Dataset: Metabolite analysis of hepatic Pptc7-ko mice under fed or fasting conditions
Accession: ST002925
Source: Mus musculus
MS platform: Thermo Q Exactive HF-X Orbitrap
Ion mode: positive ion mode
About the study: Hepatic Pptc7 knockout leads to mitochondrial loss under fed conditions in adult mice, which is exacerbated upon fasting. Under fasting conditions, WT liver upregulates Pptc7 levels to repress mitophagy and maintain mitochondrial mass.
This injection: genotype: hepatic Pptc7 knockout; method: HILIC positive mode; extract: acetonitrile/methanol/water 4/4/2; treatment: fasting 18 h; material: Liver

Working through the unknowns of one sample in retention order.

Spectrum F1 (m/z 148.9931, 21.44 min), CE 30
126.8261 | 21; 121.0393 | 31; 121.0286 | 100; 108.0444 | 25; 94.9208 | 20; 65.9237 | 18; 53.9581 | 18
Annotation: No confident match or formula.

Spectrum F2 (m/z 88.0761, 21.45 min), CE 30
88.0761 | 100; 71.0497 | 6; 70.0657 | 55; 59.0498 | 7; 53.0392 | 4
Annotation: C4H10NO+; most likely C4H9NO as [M+H]+. No structure assigned.
Chance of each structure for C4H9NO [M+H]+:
  3-aminobut-3-en-2-ol, C=C(N)C(C)O 0.12
  1-aminobut-3-en-1-ol, C=CCC(N)O 0.04
  2-methylazetidin-2-ol, CC1(O)CCN1 0.04
  none of these 0.80
Peaks:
  88.0761 = C4H10NO+ (precursor)
  71.0497 = C4H7O+
  70.0657 = C4H8N+
  59.0498 = C3H7O+
  53.0392 = C4H5+

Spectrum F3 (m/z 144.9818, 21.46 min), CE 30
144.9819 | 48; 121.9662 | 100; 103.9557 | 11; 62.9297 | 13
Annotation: Likely inorganic or metal-containing ion.

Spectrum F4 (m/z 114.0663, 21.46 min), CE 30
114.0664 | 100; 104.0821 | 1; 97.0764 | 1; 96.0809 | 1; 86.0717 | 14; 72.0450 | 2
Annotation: [M+H]+ of C4H7N3O; a weak lead is Creatinine, CN1CC(=O)NC1=N or something close to it.
Chance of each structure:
  Creatinine, CN1CC(=O)NC1=N as [M+H]+ 0.38
  Creatine, CN(CC(=O)O)C(=N)N as [M+H-H2O]+ 0.07
  none of these 0.55
Peaks:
  114.0664 = C4H8N3O+ (precursor)
  86.0717 = C3H8N3+
  72.0450 = C3H6NO+

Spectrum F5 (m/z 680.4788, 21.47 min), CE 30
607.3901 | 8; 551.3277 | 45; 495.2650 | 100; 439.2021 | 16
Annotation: [M+NH4]+ of C42H63O4P; a weak lead is Tris(2,4-di-tert-butylphenyl)phosphate, CC(C)(C)c1ccc(OP(=O)(Oc2ccc(C(C)(C)C)cc2C(C)(C)C)Oc2ccc(C(C)(C)C)cc2C(C)(C)C)c(C(C)(C)C)c1 or something close to it. Class: Organic phosphoric acids and derivatives.
Chance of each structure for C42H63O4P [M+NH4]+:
  Tris(2,4-di-tert-butylphenyl)phosphate, CC(C)(C)c1ccc(OP(=O)(Oc2ccc(C(C)(C)C)cc2C(C)(C)C)Oc2ccc(C(C)(C)C)cc2C(C)(C)C)c(C(C)(C)C)c1 0.31
  none of these 0.69
Peaks:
  607.3901 = C38H56O4P+
  551.3277 = C34H48O4P+
  495.2650 = C30H40O4P+

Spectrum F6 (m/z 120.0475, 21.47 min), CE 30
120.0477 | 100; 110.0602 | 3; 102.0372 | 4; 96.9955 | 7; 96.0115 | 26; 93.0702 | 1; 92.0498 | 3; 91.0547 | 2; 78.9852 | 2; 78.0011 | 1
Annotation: Precursor loses H2O to 102.0372.

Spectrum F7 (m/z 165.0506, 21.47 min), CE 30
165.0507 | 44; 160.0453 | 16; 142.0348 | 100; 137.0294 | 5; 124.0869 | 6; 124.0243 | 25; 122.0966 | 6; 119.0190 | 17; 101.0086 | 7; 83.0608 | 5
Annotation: Reads as magnesium adduct ion (MgC6H9N2O2+).

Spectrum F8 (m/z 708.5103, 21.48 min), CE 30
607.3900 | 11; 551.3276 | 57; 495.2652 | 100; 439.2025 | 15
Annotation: Ranked ion formulas (unconfirmed): C44H71NO4P+ (96% of fragment height).

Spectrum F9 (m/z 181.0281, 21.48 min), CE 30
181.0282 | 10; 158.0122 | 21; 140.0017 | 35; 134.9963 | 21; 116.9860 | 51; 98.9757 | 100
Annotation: Reads as calcium adduct ion (CaC6H9N2O2+).

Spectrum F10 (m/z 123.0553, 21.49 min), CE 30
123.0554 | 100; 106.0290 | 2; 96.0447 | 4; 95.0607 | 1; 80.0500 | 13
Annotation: Likely Nicotinamide, NC(=O)c1cccnc1 (C6H6N2O, [M+H]+).
Chance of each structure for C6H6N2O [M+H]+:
  Nicotinamide, NC(=O)c1cccnc1 0.73
  none of these 0.27
Peaks:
  123.0554 = C6H7N2O+ (precursor)
  106.0290 = C6H4NO+
  96.0447 = C5H6NO+
  95.0607 = C5H7N2+
  80.0500 = C5H6N+

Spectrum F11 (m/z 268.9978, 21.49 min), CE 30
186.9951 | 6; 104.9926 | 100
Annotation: Reads as salt cluster ion (C6H9O6Na4+). A better scan would help confirm this.

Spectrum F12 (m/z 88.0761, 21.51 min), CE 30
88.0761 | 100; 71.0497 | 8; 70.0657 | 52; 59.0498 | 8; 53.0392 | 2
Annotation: C4H10NO+; most likely C4H9NO as [M+H]+. No structure assigned.
Chance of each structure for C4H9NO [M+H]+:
  3-aminobut-3-en-2-ol, C=C(N)C(C)O 0.12
  1-aminobut-3-en-1-ol, C=CCC(N)O 0.04
  2-methylazetidin-2-ol, CC1(O)CCN1 0.04
  none of these 0.80
Peaks:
  88.0761 = C4H10NO+ (precursor)
  71.0497 = C4H7O+
  70.0657 = C4H8N+
  59.0498 = C3H7O+
  53.0392 = C4H5+

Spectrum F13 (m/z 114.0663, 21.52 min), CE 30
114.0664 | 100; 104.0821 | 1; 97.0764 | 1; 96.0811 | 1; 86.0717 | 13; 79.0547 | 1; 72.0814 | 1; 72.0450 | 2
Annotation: [M+H]+ of C4H7N3O; a weak lead is Creatinine, CN1CC(=O)NC1=N or something close to it.
Chance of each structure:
  Creatinine, CN1CC(=O)NC1=N as [M+H]+ 0.38
  Creatine, CN(CC(=O)O)C(=N)N as [M+H-H2O]+ 0.07
  none of these 0.55
Peaks:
  114.0664 = C4H8N3O+ (precursor)
  86.0717 = C3H8N3+
  72.0450 = C3H6NO+

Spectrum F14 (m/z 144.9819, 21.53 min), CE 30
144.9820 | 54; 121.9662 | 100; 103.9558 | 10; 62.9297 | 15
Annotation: Likely inorganic or metal-containing ion.

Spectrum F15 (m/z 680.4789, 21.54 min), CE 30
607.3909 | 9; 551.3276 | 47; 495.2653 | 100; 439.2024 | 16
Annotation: [M+NH4]+ of C42H63O4P; a weak lead is Tris(2,4-di-tert-butylphenyl)phosphate, CC(C)(C)c1ccc(OP(=O)(Oc2ccc(C(C)(C)C)cc2C(C)(C)C)Oc2ccc(C(C)(C)C)cc2C(C)(C)C)c(C(C)(C)C)c1 or something close to it. Class: Organic phosphoric acids and derivatives.
Chance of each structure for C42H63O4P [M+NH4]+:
  Tris(2,4-di-tert-butylphenyl)phosphate, CC(C)(C)c1ccc(OP(=O)(Oc2ccc(C(C)(C)C)cc2C(C)(C)C)Oc2ccc(C(C)(C)C)cc2C(C)(C)C)c(C(C)(C)C)c1 0.31
  none of these 0.69
Peaks:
  607.3909 = C38H56O4P+
  551.3276 = C34H48O4P+
  495.2653 = C30H40O4P+
  439.2024 = C26H32O4P+

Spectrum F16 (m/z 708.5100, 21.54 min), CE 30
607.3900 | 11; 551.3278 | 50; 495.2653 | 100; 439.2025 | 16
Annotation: Ranked ion formulas (unconfirmed): C44H71NO4P+ (96% of fragment height).

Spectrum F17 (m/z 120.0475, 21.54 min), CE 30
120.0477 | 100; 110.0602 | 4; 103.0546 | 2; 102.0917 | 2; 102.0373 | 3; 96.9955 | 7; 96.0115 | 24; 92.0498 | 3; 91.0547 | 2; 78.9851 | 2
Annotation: No confident match or formula. The spectrum may be mixed.

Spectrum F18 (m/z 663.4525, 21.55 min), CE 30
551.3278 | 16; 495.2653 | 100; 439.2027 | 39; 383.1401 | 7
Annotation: Likely Tris(2,4-di-tert-butylphenyl)phosphate, CC(C)(C)c1ccc(OP(=O)(Oc2ccc(C(C)(C)C)cc2C(C)(C)C)Oc2ccc(C(C)(C)C)cc2C(C)(C)C)c(C(C)(C)C)c1 or a close isomer (C42H63O4P, [M+H]+). Class: Organic phosphoric acids and derivatives.
Chance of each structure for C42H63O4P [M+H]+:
  Tris(2,4-di-tert-butylphenyl)phosphate, CC(C)(C)c1ccc(OP(=O)(Oc2ccc(C(C)(C)C)cc2C(C)(C)C)Oc2ccc(C(C)(C)C)cc2C(C)(C)C)c(C(C)(C)C)c1 0.43
  tris(3,5-ditert-butylphenyl) phosphate, CC(C)(C)c1cc(OP(=O)(Oc2cc(C(C)(C)C)cc(C(C)(C)C)c2)Oc2cc(C(C)(C)C)cc(C(C)(C)C)c2)cc(C(C)(C)C)c1 0.03
  none of these 0.54
Peaks:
  551.3278 = C34H48O4P+
  495.2653 = C30H40O4P+
  439.2027 = C26H32O4P+
  383.1401 = C22H24O4P+

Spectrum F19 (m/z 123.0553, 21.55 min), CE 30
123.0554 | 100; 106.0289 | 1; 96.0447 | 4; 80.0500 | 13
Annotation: Likely Nicotinamide, NC(=O)c1cccnc1 (C6H6N2O, [M+H]+).
Chance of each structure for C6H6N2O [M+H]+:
  Nicotinamide, NC(=O)c1cccnc1 0.73
  none of these 0.27
Peaks:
  123.0554 = C6H7N2O+ (precursor)
  106.0289 = C6H4NO+
  96.0447 = C5H6NO+
  80.0500 = C5H6N+

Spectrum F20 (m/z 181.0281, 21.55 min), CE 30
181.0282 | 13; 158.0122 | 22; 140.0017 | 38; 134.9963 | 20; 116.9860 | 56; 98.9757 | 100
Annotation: Reads as calcium adduct ion (CaC6H9N2O2+).

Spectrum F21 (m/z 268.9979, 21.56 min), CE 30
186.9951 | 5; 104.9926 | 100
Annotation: Reads as salt cluster ion (C6H9O6Na4+). A better scan would help confirm this.

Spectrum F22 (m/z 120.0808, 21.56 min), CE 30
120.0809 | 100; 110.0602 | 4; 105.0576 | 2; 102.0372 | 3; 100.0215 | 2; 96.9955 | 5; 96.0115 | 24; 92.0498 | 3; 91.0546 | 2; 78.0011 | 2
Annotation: Ion formula probably C8H10N+. The call may need more than this one scan. The spectrum may be mixed.

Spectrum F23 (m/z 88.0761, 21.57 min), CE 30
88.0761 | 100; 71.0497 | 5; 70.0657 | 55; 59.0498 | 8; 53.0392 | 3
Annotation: C4H10NO+; most likely C4H9NO as [M+H]+. No structure assigned.
Chance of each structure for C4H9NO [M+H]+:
  3-aminobut-3-en-2-ol, C=C(N)C(C)O 0.12
  1-aminobut-3-en-1-ol, C=CCC(N)O 0.04
  2-methylazetidin-2-ol, CC1(O)CCN1 0.04
  none of these 0.80
Peaks:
  88.0761 = C4H10NO+ (precursor)
  71.0497 = C4H7O+
  70.0657 = C4H8N+
  59.0498 = C3H7O+
  53.0392 = C4H5+

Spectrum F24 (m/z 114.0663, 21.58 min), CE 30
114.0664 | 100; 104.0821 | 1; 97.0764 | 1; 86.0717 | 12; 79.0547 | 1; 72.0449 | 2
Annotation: [M+H]+ of C4H7N3O; a weak lead is Creatinine, CN1CC(=O)NC1=N or something close to it.
Chance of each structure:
  Creatinine, CN1CC(=O)NC1=N as [M+H]+ 0.38
  Creatine, CN(CC(=O)O)C(=N)N as [M+H-H2O]+ 0.07
  none of these 0.55
Peaks:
  114.0664 = C4H8N3O+ (precursor)
  86.0717 = C3H8N3+
  72.0449 = C3H6NO+

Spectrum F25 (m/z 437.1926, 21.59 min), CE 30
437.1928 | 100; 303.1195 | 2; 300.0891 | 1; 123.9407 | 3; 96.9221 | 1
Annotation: Ion formula probably C24H30NaO6+. A better scan would help confirm this.

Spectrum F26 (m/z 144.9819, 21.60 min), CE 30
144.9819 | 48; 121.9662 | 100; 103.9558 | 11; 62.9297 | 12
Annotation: Likely inorganic or metal-containing ion.

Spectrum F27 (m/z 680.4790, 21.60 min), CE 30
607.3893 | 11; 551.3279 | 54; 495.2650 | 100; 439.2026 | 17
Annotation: [M+NH4]+ of C42H63O4P; a weak lead is Tris(2,4-di-tert-butylphenyl)phosphate, CC(C)(C)c1ccc(OP(=O)(Oc2ccc(C(C)(C)C)cc2C(C)(C)C)Oc2ccc(C(C)(C)C)cc2C(C)(C)C)c(C(C)(C)C)c1 or something close to it.
Chance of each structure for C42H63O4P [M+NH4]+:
  Tris(2,4-di-tert-butylphenyl)phosphate, CC(C)(C)c1ccc(OP(=O)(Oc2ccc(C(C)(C)C)cc2C(C)(C)C)Oc2ccc(C(C)(C)C)cc2C(C)(C)C)c(C(C)(C)C)c1 0.31
  none of these 0.69
Peaks:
  551.3279 = C34H48O4P+
  495.2650 = C30H40O4P+
  439.2026 = C26H32O4P+

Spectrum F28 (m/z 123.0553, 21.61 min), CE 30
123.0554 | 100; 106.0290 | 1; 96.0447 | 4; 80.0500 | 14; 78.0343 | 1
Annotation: Tentatively Nicotinamide, NC(=O)c1cccnc1 (C6H6N2O, [M+H]+).
Chance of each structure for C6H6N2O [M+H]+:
  Nicotinamide, NC(=O)c1cccnc1 0.65
  none of these 0.35
Peaks:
  123.0554 = C6H7N2O+ (precursor)
  106.0290 = C6H4NO+
  96.0447 = C5H6NO+
  80.0500 = C5H6N+
  78.0343 = C5H4N+

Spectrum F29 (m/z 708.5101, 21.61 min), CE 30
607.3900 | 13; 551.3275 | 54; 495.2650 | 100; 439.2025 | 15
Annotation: Ranked ion formulas (unconfirmed): C44H71NO4P+ (92% of fragment height).

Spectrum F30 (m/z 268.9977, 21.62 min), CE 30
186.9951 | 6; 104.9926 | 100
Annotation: Reads as salt cluster ion (C6H9O6Na4+). A better scan would help confirm this.

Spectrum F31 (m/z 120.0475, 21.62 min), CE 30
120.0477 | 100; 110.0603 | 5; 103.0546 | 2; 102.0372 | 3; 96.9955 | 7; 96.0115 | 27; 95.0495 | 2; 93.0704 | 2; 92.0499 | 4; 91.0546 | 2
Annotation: No confident match or formula. The spectrum may be mixed.

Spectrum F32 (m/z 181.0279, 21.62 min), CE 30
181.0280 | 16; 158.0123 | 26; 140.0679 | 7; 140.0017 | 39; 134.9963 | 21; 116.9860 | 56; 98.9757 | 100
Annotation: Reads as calcium adduct ion (CaC6H9N2O2+).

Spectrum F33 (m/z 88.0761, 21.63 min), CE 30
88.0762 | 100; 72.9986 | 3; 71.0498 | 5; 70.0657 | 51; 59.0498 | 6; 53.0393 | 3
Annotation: C4H10NO+; most likely C4H9NO as [M+H]+. No structure assigned.
Chance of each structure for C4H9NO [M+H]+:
  3-aminobut-3-en-2-ol, C=C(N)C(C)O 0.12
  1-aminobut-3-en-1-ol, C=CCC(N)O 0.04
  2-methylazetidin-2-ol, CC1(O)CCN1 0.04
  none of these 0.80
Peaks:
  88.0762 = C4H10NO+ (precursor)
  71.0498 = C4H7O+
  70.0657 = C4H8N+
  59.0498 = C3H7O+
  53.0393 = C4H5+

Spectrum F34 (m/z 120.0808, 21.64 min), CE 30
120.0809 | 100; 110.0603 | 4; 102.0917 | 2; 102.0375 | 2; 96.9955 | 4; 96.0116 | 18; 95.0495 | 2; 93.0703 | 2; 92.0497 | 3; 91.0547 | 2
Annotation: Ion formula probably C8H10N+. The call may need more than this one scan. The spectrum may be mixed.
